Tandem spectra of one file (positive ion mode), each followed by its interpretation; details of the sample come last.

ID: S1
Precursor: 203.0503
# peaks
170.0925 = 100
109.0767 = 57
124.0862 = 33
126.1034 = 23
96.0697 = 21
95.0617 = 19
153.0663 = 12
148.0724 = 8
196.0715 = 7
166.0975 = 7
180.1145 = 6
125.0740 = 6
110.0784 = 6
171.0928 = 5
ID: Low-mass fragments fit 153.0663 C7H9N2O2+, 109.0767 C6H9N2+. Formula: undetermined. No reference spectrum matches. tR 0.2 min.

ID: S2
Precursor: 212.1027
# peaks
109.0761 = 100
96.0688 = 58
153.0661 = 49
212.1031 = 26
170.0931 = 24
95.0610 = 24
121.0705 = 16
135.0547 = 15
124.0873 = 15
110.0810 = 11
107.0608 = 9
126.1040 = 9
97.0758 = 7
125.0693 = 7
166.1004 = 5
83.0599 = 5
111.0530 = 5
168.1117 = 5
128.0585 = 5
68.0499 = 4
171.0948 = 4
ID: Likely N-Acetyl-3-methylhistidine, CC(=O)NC(Cc1cncn1C)C(=O)O (C9H13N3O3, [M+H]+). tR 0.2 min.
Possible structures for C9H13N3O3 [M+H]+ (probability): 0.77 N-Acetyl-3-methylhistidine, CC(=O)NC(Cc1cncn1C)C(=O)O; 0.03 N-Acetyl-1-methyl-histidine, CC(=O)NC(Cc1cn(C)cn1)C(=O)O; 0.20 other
Peaks: 68.0499 = C4H6N+; 83.0599 = C4H7N2+ (piece *c1cncn1C); 95.0610 = C5H7N2+ (piece *Cc1cncn1C); 97.0758 = C5H9N2+ (piece *Cc1cncn1C); 107.0608 = C6H7N2+; 109.0761 = C6H9N2+; 124.0873 = C6H10N3+ loss of C3H4O3; 135.0547 = C7H7N2O+ loss of C2H7NO2; 153.0661 = C7H9N2O2+ (piece *C(Cc1cncn1C)C(=O)O); 170.0931 = C7H12N3O2+ loss of C2H2O; 212.1031 = C9H14N3O3+ precursor

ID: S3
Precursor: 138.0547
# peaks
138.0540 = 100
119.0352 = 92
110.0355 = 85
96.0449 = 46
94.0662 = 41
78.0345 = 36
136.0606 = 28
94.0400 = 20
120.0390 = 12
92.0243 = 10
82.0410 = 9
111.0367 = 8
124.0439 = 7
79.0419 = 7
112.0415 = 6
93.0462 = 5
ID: Tentative composition C7H8NO2+. tR 0.3 min.
Peaks: 78.0345 = C5H4N+ loss of C2H4O2; 94.0662 = C6H8N+ loss of CO2; 96.0449 = C5H6NO+ loss of C2H2O; 110.0355 = C6H6O2+•; 138.0540 = C7H8NO2+ precursor

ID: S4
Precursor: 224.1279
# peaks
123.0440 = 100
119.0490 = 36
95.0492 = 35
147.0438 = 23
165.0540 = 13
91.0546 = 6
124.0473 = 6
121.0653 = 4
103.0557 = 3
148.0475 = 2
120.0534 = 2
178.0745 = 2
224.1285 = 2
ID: Likely tyrosine betaine, C[N+](C)(C)C(Cc1ccc(O)cc1)C(=O)O (C12H18NO3, [M]+). tR 0.4 min.
Possible structures for C12H18NO3 [M]+ (probability): 0.72 tyrosine betaine, C[N+](C)(C)C(Cc1ccc(O)cc1)C(=O)O; 0.28 other
Peaks: 91.0546 = C7H7+ benzyl/tropylium; 95.0492 = C6H7O+ (piece *c1ccc(O)cc1); 119.0490 = C8H7O+; 121.0653 = C8H9O+; 123.0440 = C7H7O2+; 147.0438 = C9H7O2+ loss of C3H11NO; 165.0540 = C9H9O3+ (piece *C(Cc1ccc(O)cc1)C(=O)O); 224.1285 = C12H18NO3+ precursor

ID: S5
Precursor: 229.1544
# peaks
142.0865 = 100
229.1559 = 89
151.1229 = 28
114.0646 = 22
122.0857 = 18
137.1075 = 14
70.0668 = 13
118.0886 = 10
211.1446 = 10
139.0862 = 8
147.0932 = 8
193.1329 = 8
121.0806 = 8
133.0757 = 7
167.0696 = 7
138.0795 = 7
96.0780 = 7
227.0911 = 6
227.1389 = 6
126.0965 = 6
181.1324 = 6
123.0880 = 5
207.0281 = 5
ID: Tentative composition C11H21N2O3+. tR 0.4 min.
Peaks: 133.0757 = C8H9N2+ loss of C3H12O3; 137.1075 = C8H13N2+ loss of C3H8O3; 139.0862 = C7H11N2O+ loss of C4H10O2; 142.0865 = C7H12NO2+ loss of C4H9NO; 151.1229 = C9H15N2+ loss of C2H6O3; 193.1329 = C11H17N2O+ loss of 2 H2O; 211.1446 = C11H19N2O2+ loss of H2O; 229.1559 = C11H21N2O3+ precursor

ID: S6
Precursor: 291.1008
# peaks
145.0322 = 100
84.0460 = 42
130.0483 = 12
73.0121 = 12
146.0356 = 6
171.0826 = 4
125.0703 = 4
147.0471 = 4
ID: Likely Glutamyl-S-allylcysteine, C=CCSCC(NC(=O)CCC(N)C(=O)O)C(=O)O (C11H18N2O5S, [M+H]+). tR 0.7 min.
Possible structures for C11H18N2O5S [M+H]+ (probability): 0.83 Glutamyl-S-allylcysteine, C=CCSCC(NC(=O)CCC(N)C(=O)O)C(=O)O; 0.17 other
Peaks: 145.0322 = C6H9O2S+ (piece *C(CSCC=C)C(=O)O)

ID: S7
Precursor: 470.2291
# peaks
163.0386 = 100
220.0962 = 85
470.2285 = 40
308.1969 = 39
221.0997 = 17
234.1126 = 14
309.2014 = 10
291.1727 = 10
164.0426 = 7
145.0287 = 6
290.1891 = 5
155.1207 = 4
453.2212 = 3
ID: [M+H]+ of C25H31N3O6; a weak lead is NCCCN(CCCCNC(=O)C=Cc1ccc(O)c(O)c1)C(=O)C=Cc1ccc(O)c(O)c1 or something close to it. tR 3.5 min.
Possible structures for C25H31N3O6 [M+H]+ (probability): 0.30 Di-caffeoyl-spermidine, O=C(C=Cc1ccc(O)c(O)c1)NCCCCNCCCNC(=O)C=Cc1ccc(O)c(O)c1; 0.11 NCCCCN(CCCNC(=O)C=Cc1ccc(O)c(O)c1)C(=O)C=Cc1ccc(O)c(O)c1; 0.06 NCCCN(CCCCNC(=O)C=Cc1ccc(O)c(O)c1)C(=O)C=Cc1ccc(O)c(O)c1; 0.53 other
Peaks: 145.0287 = C9H5O2+; 163.0386 = C9H7O3+; 220.0962 = C12H14NO3+; 234.1126 = C13H16NO3+; 308.1969 = C16H26N3O3+; 470.2285 = C25H32N3O6+ precursor

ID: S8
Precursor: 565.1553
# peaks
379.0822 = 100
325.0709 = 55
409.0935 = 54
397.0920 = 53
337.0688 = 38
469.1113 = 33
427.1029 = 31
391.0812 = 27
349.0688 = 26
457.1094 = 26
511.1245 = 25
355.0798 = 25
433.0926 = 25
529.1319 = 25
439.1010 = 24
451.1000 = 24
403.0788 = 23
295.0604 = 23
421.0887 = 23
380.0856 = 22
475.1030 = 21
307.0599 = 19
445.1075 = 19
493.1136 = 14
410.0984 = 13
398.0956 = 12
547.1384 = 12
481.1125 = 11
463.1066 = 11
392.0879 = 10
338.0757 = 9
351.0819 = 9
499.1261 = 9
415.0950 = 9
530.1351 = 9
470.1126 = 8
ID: Ion formula C26H29O14+; adduct and structure open. tR 3.5 min.

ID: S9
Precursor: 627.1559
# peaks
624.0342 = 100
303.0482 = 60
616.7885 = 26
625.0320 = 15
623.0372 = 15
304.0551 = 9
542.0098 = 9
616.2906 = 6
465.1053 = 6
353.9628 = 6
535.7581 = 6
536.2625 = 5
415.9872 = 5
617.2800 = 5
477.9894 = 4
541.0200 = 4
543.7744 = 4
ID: Tentative composition C27H31O17+. Some main peaks are unassigned, so the spectrum may be mixed. tR 3.6 min.

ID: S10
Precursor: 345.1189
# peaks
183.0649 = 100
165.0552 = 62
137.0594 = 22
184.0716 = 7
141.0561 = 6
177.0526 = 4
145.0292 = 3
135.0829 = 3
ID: [M+H]+ of C15H20O9; a weak lead is Annphenone, COc1cc(OC2OC(CO)C(O)C(O)C2O)cc(O)c1C(C)=O or something close to it. tR 3.7 min.
Possible structures for C15H20O9 [M+H]+ (probability): 0.16 Annphenone, COc1cc(OC2OC(CO)C(O)C(O)C2O)cc(O)c1C(C)=O; 0.10 pleoside, COc1cc(O)c(C(C)=O)c(OC2OC(CO)C(O)C(O)C2O)c1; 0.74 other
Peaks: 137.0594 = C8H9O2+; 165.0552 = C9H9O3+; 183.0649 = C9H11O4+

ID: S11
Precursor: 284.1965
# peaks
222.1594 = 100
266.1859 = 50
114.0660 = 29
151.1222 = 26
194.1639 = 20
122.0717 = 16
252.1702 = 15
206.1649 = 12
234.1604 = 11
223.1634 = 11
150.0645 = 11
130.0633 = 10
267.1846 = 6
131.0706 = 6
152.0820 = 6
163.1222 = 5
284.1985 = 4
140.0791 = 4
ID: Likely formula C14H25N3O3 ([M+H]+, ion C14H26N3O3+). This scan alone may not settle the call. tR 3.8 min.
Peaks: 114.0660 = C4H8N3O+; 122.0717 = C6H8N3+; 131.0706 = C6H11O3+; 151.1222 = C9H15N2+; 152.0820 = C7H10N3O+; 163.1222 = C10H15N2+; 206.1649 = C12H20N3+ loss of C2H6O3; 222.1594 = C12H20N3O+ loss of C2H6O2; 234.1604 = C13H20N3O+ loss of CH6O2; 252.1702 = C13H22N3O2+ loss of CH4O; 266.1859 = C14H24N3O2+ loss of H2O; 284.1985 = C14H26N3O3+ precursor

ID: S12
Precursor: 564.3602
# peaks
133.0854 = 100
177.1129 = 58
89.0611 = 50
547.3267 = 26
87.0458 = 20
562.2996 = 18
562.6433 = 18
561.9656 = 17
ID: [M+NH4]+ of C24H50O13: dodecaethylene glycol, OCCOCCOCCOCCOCCOCCOCCOCCOCCOCCOCCOCCO. This scan alone may not settle the call. tR 3.8 min.
Possible structures for C24H50O13 [M+NH4]+ (probability): 0.93 dodecaethylene glycol, OCCOCCOCCOCCOCCOCCOCCOCCOCCOCCOCCOCCO; 0.07 other
Peaks: 133.0854 = C6H13O3+ (piece *CCOCCOCCO); 177.1129 = C8H17O4+ (piece *CCOCCOCCOCCO)

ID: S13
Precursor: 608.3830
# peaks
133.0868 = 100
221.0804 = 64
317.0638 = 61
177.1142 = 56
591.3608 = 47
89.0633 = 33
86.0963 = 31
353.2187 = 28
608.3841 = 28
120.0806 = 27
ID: Tentative composition C26H58NO14+. tR 3.9 min.
Peaks: 133.0868 = C6H13O3+; 177.1142 = C11H15NO+•; 221.0804 = C12H13O4+; 591.3608 = C26H55O14+ loss of NH3; 608.3841 = C26H58NO14+ precursor

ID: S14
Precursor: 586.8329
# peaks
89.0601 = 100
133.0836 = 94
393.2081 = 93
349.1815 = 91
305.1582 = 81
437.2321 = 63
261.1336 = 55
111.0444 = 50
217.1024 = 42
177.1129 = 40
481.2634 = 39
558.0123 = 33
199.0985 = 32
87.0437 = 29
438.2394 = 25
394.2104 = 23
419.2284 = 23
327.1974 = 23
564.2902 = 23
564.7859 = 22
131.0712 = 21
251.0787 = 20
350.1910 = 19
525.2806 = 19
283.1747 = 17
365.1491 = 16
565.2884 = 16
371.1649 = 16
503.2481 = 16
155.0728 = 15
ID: Low-mass fragments fit 111.0444 C6H7O2+, 89.0601 C4H9O2+, 87.0437 C4H7O2+. Often a marker: 89.0601 (polyethylene glycol unit); isomers are possible. Formula: undetermined. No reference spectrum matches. tR 4.3 min.

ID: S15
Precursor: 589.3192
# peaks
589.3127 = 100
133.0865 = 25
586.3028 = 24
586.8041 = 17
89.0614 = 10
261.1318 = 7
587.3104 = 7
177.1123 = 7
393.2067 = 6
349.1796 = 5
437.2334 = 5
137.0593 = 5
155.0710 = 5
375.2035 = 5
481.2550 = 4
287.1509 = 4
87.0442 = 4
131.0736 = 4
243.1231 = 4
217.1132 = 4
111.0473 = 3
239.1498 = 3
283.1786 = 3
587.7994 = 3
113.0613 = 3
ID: Low-mass fragments fit 155.0710 C8H11O3+, 133.0865 C6H13O3+, 87.0442 C4H7O2+. Often a marker: 133.0865 (polyethylene glycol unit); isomers are possible. Formula: undetermined. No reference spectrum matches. tR 4.3 min.

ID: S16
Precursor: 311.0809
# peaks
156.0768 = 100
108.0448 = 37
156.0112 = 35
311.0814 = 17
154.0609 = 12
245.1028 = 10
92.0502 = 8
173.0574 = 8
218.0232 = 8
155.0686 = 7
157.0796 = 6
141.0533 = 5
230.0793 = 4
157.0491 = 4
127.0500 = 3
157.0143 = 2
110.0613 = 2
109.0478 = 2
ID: Likely Sulfadimethoxine, COc1cc(NS(=O)(=O)c2ccc(N)cc2)nc(OC)n1 (C12H14N4O4S, [M+H]+). tR 4.4 min.
Possible structures for C12H14N4O4S [M+H]+ (probability): 0.79 Sulfadimethoxine, COc1cc(NS(=O)(=O)c2ccc(N)cc2)nc(OC)n1; 0.09 sulphamoprine, COc1cc(OC)nc(NS(=O)(=O)c2ccc(N)cc2)n1; 0.05 Sulfadoxine, COc1ncnc(NS(=O)(=O)c2ccc(N)cc2)c1OC; 0.07 other
Peaks: 92.0502 = C6H6N+ (piece *c1ccc(N)cc1); 108.0448 = C6H6NO+; 154.0609 = C6H8N3O2+ (piece *Nc1cc(OC)nc(OC)n1); 156.0112 = C6H6NO2S+ (piece *S(=O)(=O)c1ccc(N)cc1); 156.0768 = C6H10N3O2+ (piece *Nc1cc(OC)nc(OC)n1); 218.0232 = C6H8N3O4S+ (piece *S(=O)(=O)Nc1cc(OC)nc(OC)n1); 245.1028 = C12H13N4O2+ loss of H2O2S; 311.0814 = C12H15N4O4S+ precursor

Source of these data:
Source given for the study: food metagenome
Mass spectrometer: maXis
Sample metadata: extract: ethanol-water (19:1); food category: food_source_complex; method: C18 reverse phase UHPLC, ESI positive, Bruker maXis impact HD; setting: solid material, frozen; material: Rice_wild_100_cooked_NS_as_to_fat_added_in_cooking
Title: GFOP - Food - Beverage - Data set 1
Accession: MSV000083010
